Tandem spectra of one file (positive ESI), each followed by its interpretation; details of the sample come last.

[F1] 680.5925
369.352   999 C27H45+ / 663.570   584 C45H75O3+ loss of NH3 / 295.227   291 C18H31O3+ / 277.217   115 C18H29O2+ / 663.453   39 / 161.133   31 / 147.117   24 / 243.211   22 / 179.143   17 / 259.242   17
Tentatively CCCc1oc(CCCCCCCCC(=O)OC2CCC3(C)C(=CCC4C3CCC3(C)C(C(C)CCCC(C)C)CCC43)C2)c(C)c1C or a related isomer (C45H74O3, [M+NH4]+). Likely class: Steroids and steroid derivatives. Estimated probability 0.53. Elutes at 572 s.
Candidates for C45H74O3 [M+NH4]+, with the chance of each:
- CCCCCc1oc(CCCCCCC(=O)OC2CCC3(C)C(=CCC4C3CCC3(C)C(C(C)CCCC(C)C)CCC43)C2)c(C)c1C: 14%
- CCCc1oc(CCCCCCCCC(=O)OC2CCC3(C)C(=CCC4C3CCC3(C)C(C(C)CCCC(C)C)CCC43)C2)c(C)c1C: 10%
- something else: 76%

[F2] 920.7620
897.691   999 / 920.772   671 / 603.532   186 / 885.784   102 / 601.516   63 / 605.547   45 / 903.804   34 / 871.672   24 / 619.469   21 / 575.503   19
Tentative composition C59H100NO6+. What was isolated is the M+2 isotope of that ion. Elutes at 583 s.

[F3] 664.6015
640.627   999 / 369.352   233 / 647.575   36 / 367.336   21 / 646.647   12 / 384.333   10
Composition C45H78NO2+; not identified further. Much of the strong signal is not assigned to this ion. Elutes at 556 s.

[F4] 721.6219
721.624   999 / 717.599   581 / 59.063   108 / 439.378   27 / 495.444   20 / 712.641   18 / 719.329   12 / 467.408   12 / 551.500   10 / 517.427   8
Composition C47H81N2O3+; not identified further. Another ion of the same compound would help confirm this. Elutes at 573 s.

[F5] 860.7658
549.486   999 C35H65O4+ / 845.659   504 / 845.736   235 / 843.703   187 / 575.502   175 C37H67O4+ / 88.113   119 / 601.516   61 C39H69O4+ / 577.519   59 C37H69O4+ / 573.487   43 C37H65O4+ / 603.531   40
Tentative composition C54H102NO6+. Elutes at 583 s.

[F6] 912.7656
912.765   999 C57H102NO7+ precursor / 601.517   472 C39H69O4+ / 603.532   233 C39H71O4+ / 909.755   168 / 873.693   155 / 895.734   142 C57H99O7+ loss of NH3 / 577.516   37 C37H69O4+ / 88.113   33 / 625.517   33 C41H69O4+ / 613.482   27 C39H65O5+
Tentative composition C57H102NO7+. Elutes at 593 s.

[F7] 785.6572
785.658   999 C48H90NaO6+ precursor / 780.703   608 / 481.424   246 / 507.439   237 / 521.455   217 / 563.503   190 / 535.470   148 / 184.073   144 C9H12O4+• / 509.455   98 / 495.439   93
Composition C48H90NaO6+; not identified further. Likely class: Glycerolipids. Another ion of the same compound would help confirm this. Estimated probability 0.91. Elutes at 600 s.

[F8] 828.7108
828.702   999 C52H94NO6+ precursor / 493.424   488 C31H57O4+ / 573.487   370 C37H65O4+ / 495.440   363 C31H59O4+ / 790.686   356 / 517.426   348 C33H57O4+ / 491.408   307 C31H55O4+ / 601.518   259 C39H69O4+ / 575.502   243 C37H67O4+ / 545.456   231 C35H61O4+
Tentative composition C52H94NO6+. Elutes at 582 s.

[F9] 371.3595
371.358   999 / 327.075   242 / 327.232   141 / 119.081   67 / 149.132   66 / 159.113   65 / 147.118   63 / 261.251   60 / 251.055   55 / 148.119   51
By mass alone: 159.113 C7H15N2O2+, 149.132 C11H17+, 147.118 C11H15+, 119.081 C4H11N2O2+. No formula scored well. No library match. Elutes at 554 s.

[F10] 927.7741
918.748   999 / 599.500   712 / 927.779   632 C57H103N2O7+ precursor / 597.484   512 / 621.482   441 C36H65N2O6+ / 623.500   234 / 901.721   211 / 619.527   173 / 337.275   99 C21H37O3+ / 617.507   75 C34H69N2O7+
Tentative composition C57H103N2O7+. Another ion of the same compound would help confirm this. Estimated probability 0.78. Elutes at 591 s.

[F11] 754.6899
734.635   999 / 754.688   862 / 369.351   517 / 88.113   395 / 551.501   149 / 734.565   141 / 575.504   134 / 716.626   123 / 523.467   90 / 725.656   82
Tentative composition C46H92NO6+. Elutes at 552 s.

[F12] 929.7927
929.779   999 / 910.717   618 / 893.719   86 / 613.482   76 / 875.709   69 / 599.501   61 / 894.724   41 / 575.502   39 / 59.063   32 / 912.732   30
Tentative composition C57H105N2O7+. Another ion of the same compound would help confirm this. Elutes at 542 s.

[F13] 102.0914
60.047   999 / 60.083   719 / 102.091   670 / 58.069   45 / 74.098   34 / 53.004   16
Tentative composition C5H12NO+. Elutes at 546 s.

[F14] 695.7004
632.633   999 C42H82NO2+ loss of C2H9NO / 673.629   750 / 650.643   370 C42H84NO3+ loss of C2H7N / 264.268   231 C18H34N+ / 580.537   113 / 614.622   77 C42H80NO+ loss of C2H11NO2 / 282.279   32 / 602.624   21 / 660.598   20 / 252.268   18
Tentative composition C44H91N2O3+. Estimated probability 0.69. Elutes at 539 s.

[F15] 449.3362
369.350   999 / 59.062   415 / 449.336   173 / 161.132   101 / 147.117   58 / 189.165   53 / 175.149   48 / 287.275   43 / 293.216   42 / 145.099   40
By mass alone: 161.132 C12H17+, 147.117 C11H15+. No formula scored well. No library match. Elutes at 533 s.

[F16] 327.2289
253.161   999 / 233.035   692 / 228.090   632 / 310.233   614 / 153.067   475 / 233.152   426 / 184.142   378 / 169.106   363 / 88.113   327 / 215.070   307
By mass alone: 88.113 C5H14N+. No formula scored well. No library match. Elutes at 553 s.

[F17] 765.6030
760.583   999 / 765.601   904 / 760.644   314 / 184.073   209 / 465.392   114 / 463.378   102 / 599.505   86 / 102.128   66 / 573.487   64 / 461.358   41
Composition C47H82NaO6+; not identified further. Another ion of the same compound would help confirm this. Elutes at 549 s.

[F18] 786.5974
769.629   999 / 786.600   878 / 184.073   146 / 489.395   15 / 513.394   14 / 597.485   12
Tentative composition C44H85NO8P+. Elutes at 578 s.

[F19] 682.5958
682.597   999 C41H80NO6+ precursor / 409.331   372 C25H45O4+ / 632.632   360 / 383.315   322 C23H43O4+ / 577.517   259 C37H69O4+ / 264.268   211 C18H34N+ / 549.486   75 C35H65O4+ / 437.361   67 C27H49O4+ / 650.644   56 / 278.284   53 C19H36N+
Composition C41H80NO6+; not identified further. Likely class: Glycerolipids. A better scan would help confirm this. Estimated probability 0.92. Elutes at 534 s.

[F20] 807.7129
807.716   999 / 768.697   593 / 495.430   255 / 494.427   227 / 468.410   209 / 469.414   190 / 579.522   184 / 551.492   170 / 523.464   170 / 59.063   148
Tentative composition C49H95N2O6+. Another ion of the same compound would help confirm this. Estimated probability 0.63. Elutes at 592 s.

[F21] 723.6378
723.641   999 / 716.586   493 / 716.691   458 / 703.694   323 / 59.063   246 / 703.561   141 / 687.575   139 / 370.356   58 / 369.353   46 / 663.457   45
Tentative composition C47H83N2O3+. Another ion of the same compound would help confirm this. Much of the strong signal is not assigned to this ion. Elutes at 557 s.

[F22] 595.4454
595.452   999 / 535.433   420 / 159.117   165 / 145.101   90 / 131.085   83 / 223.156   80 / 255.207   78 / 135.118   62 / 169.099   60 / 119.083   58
By mass alone: 159.117 C12H15+, 145.101 C11H13+, 135.118 C10H15+. No formula scored well. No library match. Elutes at 587 s.

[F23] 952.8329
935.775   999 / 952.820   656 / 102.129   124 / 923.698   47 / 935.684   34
Tentative composition C61H110NO6+. Much of the strong signal is not assigned to this ion. Elutes at 594 s.

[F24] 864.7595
864.759   999 C53H102NO7+ precursor / 829.725   881 C53H97O6+ loss of H2O + NH3 / 573.486   435 / 862.745   425 / 575.500   349 C37H67O4+ / 551.503   210 C35H67O4+ / 549.485   193 C35H65O4+ / 563.464   138 C35H63O5+ / 589.480   137 / 565.478   135
Ion C53H102NO7+, likely [M+NH4]+ of C53H98O7; structure open. Estimated probability 0.78. Elutes at 555 s.

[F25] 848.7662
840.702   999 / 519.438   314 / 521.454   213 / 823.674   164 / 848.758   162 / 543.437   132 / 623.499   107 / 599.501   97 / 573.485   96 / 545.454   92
Tentative composition C53H102NO6+. Much of the strong signal is not assigned to this ion. Elutes at 580 s.

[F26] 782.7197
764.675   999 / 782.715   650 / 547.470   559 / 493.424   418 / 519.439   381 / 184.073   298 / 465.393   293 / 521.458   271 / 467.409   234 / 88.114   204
Tentative composition C48H96NO6+. Much of the strong signal is not assigned to this ion. Elutes at 573 s.

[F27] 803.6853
803.682   999 C49H91N2O6+ precursor / 798.660   681 / 413.264   636 C21H37N2O6+ / 575.502   485 / 525.390   154 C29H53N2O6+ / 501.394   115 C32H53O4+ / 59.063   96 / 184.072   55 / 767.612   48 / 391.285   35 C24H39O4+
Composition C49H91N2O6+; not identified further. Another ion of the same compound would help confirm this. Estimated probability 0.97. Elutes at 565 s.

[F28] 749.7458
632.633   999 C42H82NO2+ / 650.643   290 C42H84NO3+ loss of C6H13N / 264.268   200 C18H34N+ / 749.742   101 C48H97N2O3+ precursor / 580.536   91 / 614.622   84 / 451.364   47 / 450.360   39 / 282.279   31 / 709.377   29
Probably Cer 48:2;O2, C48H93NO3, as [M+NH4]+. Estimated probability 0.90. Elutes at 539 s.

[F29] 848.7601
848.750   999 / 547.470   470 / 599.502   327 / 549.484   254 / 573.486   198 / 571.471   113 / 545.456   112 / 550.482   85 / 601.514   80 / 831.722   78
Tentative composition C53H100NO6+. What was isolated is the M+2 isotope of that ion. Elutes at 601 s.

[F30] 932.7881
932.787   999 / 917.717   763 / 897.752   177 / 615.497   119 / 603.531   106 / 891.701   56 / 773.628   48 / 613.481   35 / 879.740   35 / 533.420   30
Composition C57H106NO8+; not identified further. A better scan would help confirm this. Elutes at 537 s.

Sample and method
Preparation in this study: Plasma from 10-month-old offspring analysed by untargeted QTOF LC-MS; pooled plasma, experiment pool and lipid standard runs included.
Run type: pooled QC
Study: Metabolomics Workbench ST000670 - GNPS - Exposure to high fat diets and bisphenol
